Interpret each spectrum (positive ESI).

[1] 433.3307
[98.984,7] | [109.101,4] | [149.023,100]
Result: Ion formula probably C27H45O4+. This scan alone may not settle the call. tR 881 s.

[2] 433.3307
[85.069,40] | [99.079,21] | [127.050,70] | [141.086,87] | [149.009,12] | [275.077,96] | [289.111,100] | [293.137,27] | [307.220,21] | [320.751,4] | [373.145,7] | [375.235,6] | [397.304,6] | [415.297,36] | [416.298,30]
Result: Ion formula probably C27H45O4+. This scan alone may not settle the call. Some main peaks are unassigned, so the spectrum may be mixed. tR 881 s.

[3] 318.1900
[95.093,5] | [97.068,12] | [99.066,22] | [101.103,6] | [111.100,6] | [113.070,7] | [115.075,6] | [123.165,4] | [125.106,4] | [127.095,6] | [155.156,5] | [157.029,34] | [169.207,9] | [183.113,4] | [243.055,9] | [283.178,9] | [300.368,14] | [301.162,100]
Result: Composition C15H28NO6+; not identified further. This scan alone may not settle the call. tR 883 s.

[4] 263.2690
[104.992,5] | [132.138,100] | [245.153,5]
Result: Ion formula probably C14H35N2O2+. tR 887 s.

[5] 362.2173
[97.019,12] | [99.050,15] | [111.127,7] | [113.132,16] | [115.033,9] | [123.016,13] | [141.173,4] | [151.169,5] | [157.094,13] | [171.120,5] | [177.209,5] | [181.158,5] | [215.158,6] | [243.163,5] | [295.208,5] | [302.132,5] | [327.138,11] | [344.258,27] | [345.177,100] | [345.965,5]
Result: Composition C17H32NO7+; not identified further. This scan alone may not settle the call. tR 889 s.

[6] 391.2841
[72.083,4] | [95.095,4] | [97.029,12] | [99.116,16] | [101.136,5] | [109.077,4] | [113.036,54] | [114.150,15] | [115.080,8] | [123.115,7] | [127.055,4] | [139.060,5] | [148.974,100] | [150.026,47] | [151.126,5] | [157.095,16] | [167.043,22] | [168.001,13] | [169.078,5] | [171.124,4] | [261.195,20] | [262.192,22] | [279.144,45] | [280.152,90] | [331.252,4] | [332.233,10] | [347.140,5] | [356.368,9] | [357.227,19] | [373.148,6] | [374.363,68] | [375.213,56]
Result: Assigned ions: 127.055 C10H7+, 99.116 C7H15+, 97.029 C5H5O2+. Ion formula probably C24H39O4+. Some main peaks are unassigned, so the spectrum may be mixed. tR 892 s.

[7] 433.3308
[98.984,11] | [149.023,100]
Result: Ion formula probably C27H45O4+. This scan alone may not settle the call. tR 893 s.

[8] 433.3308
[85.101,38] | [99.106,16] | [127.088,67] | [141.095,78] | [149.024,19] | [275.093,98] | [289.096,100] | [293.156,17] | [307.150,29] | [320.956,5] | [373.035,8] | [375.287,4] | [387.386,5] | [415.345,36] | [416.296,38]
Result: Ion formula probably C27H45O4+. This scan alone may not settle the call. Some main peaks are unassigned, so the spectrum may be mixed. tR 894 s.

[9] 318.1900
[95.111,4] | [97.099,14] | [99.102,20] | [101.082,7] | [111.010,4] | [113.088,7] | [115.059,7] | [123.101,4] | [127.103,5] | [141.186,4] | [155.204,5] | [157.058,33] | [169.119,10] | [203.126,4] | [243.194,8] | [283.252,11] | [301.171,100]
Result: Composition C15H28NO6+; not identified further. This scan alone may not settle the call. Some main peaks are unassigned, so the spectrum may be mixed. tR 895 s.

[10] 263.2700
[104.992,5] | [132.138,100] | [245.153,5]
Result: Ion formula probably C14H35N2O2+. tR 898 s.

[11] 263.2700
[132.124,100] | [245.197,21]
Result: Ion formula probably C14H35N2O2+. This scan alone may not settle the call. Some main peaks are unassigned, so the spectrum may be mixed. tR 899 s.

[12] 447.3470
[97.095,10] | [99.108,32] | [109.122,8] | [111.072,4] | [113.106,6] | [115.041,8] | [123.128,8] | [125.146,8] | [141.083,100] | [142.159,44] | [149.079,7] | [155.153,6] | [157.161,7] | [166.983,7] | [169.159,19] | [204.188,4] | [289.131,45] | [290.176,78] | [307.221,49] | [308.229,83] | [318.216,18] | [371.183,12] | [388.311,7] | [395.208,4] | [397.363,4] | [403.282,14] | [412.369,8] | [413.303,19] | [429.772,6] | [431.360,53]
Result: Fragment formulas: 413.303 C27H41O3+, 169.159 C11H21O+. Ion formula probably C28H47O4+. Some main peaks are unassigned, so the spectrum may be mixed. tR 901 s.

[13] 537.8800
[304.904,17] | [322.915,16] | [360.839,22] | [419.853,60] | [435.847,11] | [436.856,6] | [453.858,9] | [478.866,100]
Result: Likely inorganic or metal-containing ion. tR 904 s.

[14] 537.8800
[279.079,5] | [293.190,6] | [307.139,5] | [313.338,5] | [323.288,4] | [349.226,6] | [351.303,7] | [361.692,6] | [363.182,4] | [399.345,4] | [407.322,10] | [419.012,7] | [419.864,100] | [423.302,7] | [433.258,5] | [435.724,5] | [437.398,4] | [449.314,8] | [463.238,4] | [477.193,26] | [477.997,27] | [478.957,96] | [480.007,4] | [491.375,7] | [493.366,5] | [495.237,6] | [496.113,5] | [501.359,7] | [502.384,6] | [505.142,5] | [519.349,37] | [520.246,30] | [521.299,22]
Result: Likely inorganic or metal-containing ion. This scan alone may not settle the call. tR 905 s.

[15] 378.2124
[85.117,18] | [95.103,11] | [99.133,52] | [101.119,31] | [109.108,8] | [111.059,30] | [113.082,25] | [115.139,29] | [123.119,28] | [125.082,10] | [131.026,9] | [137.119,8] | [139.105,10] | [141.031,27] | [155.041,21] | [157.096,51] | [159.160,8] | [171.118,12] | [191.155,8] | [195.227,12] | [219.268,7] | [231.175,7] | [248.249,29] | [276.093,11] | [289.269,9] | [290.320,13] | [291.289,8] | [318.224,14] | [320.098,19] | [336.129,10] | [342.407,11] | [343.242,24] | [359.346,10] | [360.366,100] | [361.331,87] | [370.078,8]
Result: Fragments with one fitting formula: 159.160 C7H19N4+, 125.082 C5H9N4+, 113.082 C4H9N4+. tR 907 s.

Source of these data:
Mass spectrometer: LTQ Velos ETD
Run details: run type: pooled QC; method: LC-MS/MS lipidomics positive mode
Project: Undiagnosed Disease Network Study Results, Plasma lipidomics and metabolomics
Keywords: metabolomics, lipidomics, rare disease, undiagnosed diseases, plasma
